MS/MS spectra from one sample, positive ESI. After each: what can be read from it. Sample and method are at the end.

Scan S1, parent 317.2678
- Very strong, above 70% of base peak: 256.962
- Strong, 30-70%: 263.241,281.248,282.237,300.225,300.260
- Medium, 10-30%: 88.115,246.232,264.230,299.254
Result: Best ion formula, uncertain: C18H37O4+. tR 174 s.

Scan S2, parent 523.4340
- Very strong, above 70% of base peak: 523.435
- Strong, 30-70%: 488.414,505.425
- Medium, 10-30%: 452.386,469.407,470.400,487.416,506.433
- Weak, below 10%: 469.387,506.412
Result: Best ion formula, uncertain: C32H59O5+. Estimated probability 0.77. tR 174 s.
Peak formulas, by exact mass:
- 523.435: precursor
- 506.433: C32H58O4+•
- 505.425: C32H57O4+ (H2O lost)
- 487.416: C32H55O3+ (2 H2O lost)
- 469.407: C32H53O2+ (3 H2O lost)
- 469.387: C28H53O5+ (C4H6 lost)

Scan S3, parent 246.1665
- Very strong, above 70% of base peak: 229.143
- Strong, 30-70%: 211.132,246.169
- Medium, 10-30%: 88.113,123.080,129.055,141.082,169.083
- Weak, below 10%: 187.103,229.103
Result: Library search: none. No confident formula. Neutral losses: H2O + NH3 to 211.132. tR 173 s.

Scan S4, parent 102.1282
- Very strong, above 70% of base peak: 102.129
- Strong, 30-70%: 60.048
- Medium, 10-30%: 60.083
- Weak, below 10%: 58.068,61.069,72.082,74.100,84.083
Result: Best ion formula, uncertain: C6H16N+. tR 176 s.

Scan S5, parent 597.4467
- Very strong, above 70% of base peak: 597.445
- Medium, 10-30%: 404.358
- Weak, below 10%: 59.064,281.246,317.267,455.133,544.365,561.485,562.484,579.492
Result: The ion is C36H62NaO5+. This ion alone may not settle the call. tR 172 s.

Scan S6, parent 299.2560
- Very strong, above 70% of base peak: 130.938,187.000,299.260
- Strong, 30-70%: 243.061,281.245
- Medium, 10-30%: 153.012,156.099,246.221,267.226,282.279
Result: Best ion formula, uncertain: C18H35O3+. The call may need more than this one scan. Some main peaks are unassigned, so the spectrum may be mixed. tR 176 s.

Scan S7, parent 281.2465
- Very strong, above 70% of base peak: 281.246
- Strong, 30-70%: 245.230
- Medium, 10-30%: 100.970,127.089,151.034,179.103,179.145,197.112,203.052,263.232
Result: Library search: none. No confident formula. tR 171 s.

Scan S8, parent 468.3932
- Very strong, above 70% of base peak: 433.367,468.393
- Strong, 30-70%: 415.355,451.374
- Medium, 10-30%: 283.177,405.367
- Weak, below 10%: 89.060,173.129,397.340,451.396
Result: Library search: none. No confident formula. Fragments with one fitting formula: 89.060 C4H9O2+. tR 177 s.

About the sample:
Run type: pooled QC
Study: Metabolomics Workbench ST000819 - GNPS - Looking for changes in lipid levels with knock out of ACADM (shACADM) (part II)
Keywords: Metabolomics Workbench, ST000819, MS analysis
